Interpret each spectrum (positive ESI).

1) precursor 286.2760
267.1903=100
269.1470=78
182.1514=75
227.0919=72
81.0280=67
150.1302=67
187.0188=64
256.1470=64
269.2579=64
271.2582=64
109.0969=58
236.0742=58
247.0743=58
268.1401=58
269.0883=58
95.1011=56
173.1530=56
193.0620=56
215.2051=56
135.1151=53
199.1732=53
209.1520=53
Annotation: Best ion formula, uncertain: C17H36NO2+. A better scan would help confirm this. Elutes at 1.2 min.

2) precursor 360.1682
163.0735=100 = C10H11O2+ (C6H15NO6 lost)
105.0320=27 = C7H5O+
164.0765=11
165.0780=3
167.1032=2
Annotation: Best ion formula, uncertain: C16H26NO8+. A better scan would help confirm this. Estimated probability 0.68. Elutes at 1.4 min.

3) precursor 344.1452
163.0731=100 = C10H11O2+ (C9H11NO3 lost)
105.0322=24 = C7H5O+
164.0769=19
185.0768=8
140.0238=6
179.0707=6 = C10H11O3+ (C9H11NO2 lost)
176.8825=6
298.0965=5
322.0880=5
177.1100=5
221.0446=5 = C11H9O5+ (C8H13N lost)
248.9968=5
153.0531=5 = C8H9O3+ (C11H13NO2 lost)
161.0880=5
201.1449=5
291.1894=5
301.1372=5
305.1576=5
327.0703=5
119.0839=5 = C9H11+
243.0159=5
297.0471=5
Annotation: Best ion formula, uncertain: C19H22NO5+. A better scan would help confirm this. Estimated probability 0.68. Elutes at 1.9 min.

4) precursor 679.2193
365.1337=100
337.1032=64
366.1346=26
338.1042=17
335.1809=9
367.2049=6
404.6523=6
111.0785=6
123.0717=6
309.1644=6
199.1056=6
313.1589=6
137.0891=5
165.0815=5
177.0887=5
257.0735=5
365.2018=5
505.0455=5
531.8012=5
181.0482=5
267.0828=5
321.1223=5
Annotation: Best ion formula, uncertain: C30H40NaO16+. Another ion of the same compound would help confirm this. Estimated probability 0.61. Elutes at 3.2 min.

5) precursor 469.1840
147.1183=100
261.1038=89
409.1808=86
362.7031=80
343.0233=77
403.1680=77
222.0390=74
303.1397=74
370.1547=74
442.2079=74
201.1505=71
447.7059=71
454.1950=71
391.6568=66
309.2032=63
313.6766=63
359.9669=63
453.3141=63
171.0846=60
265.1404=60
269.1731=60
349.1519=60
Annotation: Best ion formula, uncertain: C24H30NaO8+. Elutes at 4.9 min.

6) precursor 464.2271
147.1155=100 = C11H15+
387.1993=50 = C19H31O8+ (C5H3N lost)
388.1986=31 = C18H30NO8+ (C6H4 lost)
207.1347=28 = C13H19O2+
119.0844=24 = C9H11+
327.1768=21 = C17H27O6+ (C7H7NO2 lost)
105.0687=20 = C8H9+
429.2722=16
163.0724=13
352.1862=11
225.1158=10
245.1156=10 = C15H17O3+
117.0675=10 = C9H9+
160.9845=9
297.1396=9
298.1618=9 = C15H24NO5+ (C9H10O3 lost)
321.1325=9 = C17H21O6+ (C7H13NO2 lost)
381.2219=9 = C21H33O6+ (C3HNO2 lost)
407.1320=9
362.2375=8
313.1733=8
389.2329=8 = C23H33O5+ (CHNO3 lost)
Annotation: Best ion formula, uncertain: C24H34NO8+. Another ion of the same compound would help confirm this. Estimated probability 0.61. Elutes at 4.9 min.

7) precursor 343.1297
163.0736=100
105.0316=48
164.0785=12
341.2767=7
301.1391=7
106.0356=6
109.1012=6 = C8H13+
227.1311=6
143.1038=5
284.1607=5
181.0933=5 = C7H14N2NaO2+ (C6H10O3S lost)
97.0597=4
129.0507=4 = C4H10NaO3+
145.9793=4
199.0247=4
209.1101=4
279.2240=4
283.0375=4
340.2820=4
341.1691=4
244.1644=4
245.1813=4
Annotation: Best ion formula, uncertain: C13H24N2NaO5S+. This spectrum alone may not be enough to confirm it. Estimated probability 0.53. Elutes at 5.1 min.

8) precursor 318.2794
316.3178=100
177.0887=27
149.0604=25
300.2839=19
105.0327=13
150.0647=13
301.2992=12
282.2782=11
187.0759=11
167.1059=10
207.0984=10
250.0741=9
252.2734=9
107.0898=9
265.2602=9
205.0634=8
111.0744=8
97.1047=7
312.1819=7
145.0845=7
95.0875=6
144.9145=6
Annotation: Best ion formula, uncertain: C19H37NNaO+. Another ion of the same compound would help confirm this. Some main peaks are unassigned, so the spectrum may be mixed. Elutes at 5.2 min.

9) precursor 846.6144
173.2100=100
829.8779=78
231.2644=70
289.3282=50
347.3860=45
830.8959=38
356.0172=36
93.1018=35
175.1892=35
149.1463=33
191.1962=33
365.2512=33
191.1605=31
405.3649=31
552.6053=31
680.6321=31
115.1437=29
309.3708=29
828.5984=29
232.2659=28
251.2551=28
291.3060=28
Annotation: Best ion formula, uncertain: C46H89NO10P+. A better scan would help confirm this. Elutes at 7.7 min.

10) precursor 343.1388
163.0730=100 = C10H11O2+ (C6H12O6 lost)
105.0321=56 = C7H5O+
164.0732=19
119.0901=8
113.0588=7 = C6H9O2+
177.1070=7
190.9924=7
106.0285=6
341.2019=4
Annotation: Best ion formula, uncertain: C16H23O8+. Estimated probability 0.65. Elutes at 8.2 min.
Ranked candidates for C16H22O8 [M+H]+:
  O=C(OCCCOC1OC(CO)C(O)C(O)C1O)c1ccccc1 (in silico): 10%
  something else: 90%

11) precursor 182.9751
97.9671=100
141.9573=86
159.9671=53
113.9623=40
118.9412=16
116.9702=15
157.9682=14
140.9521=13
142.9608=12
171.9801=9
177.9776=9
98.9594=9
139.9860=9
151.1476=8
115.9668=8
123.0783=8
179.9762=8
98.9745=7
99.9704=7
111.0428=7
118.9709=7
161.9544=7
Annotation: Reads as inorganic or metal-containing ion. Estimated probability 0.80. Elutes at 10.0 min.

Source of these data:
Organism: Homo sapiens
Instrument: maXis
Material: skin swab
Study: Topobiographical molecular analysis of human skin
